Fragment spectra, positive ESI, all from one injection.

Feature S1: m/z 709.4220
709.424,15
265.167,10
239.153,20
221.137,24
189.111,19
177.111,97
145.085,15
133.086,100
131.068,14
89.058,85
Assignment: Tentative composition C31H65O17+. This ion alone may not settle the call. Observed at 2.6 min.
Assigned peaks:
709.424 precursor
221.137 C10H21O5+
189.111 C9H17O4+
177.111 C8H17O4+
145.085 C7H13O3+
89.058 C4H9O2+

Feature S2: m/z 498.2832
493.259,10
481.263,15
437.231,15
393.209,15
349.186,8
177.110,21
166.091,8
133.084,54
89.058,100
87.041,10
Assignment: By mass alone: 89.058 C4H9O2+. Possible markers: 89.058 (polyethylene glycol unit). Observed at 2.7 min.

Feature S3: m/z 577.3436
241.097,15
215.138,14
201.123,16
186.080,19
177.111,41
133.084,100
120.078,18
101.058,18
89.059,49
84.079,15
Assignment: By mass alone: 89.059 C4H9O2+, 84.079 C5H10N+. Possible markers: 89.059 (polyethylene glycol unit). Observed at 2.5 min.

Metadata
Sample origin: Homo sapiens
MS platform: maXis
Study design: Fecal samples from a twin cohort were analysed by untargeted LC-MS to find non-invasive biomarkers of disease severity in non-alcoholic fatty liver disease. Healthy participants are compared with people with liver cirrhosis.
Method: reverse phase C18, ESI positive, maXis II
Extract: methanol-water (1:1)
Clinical group: healthy
Material: feces
Project: twin study
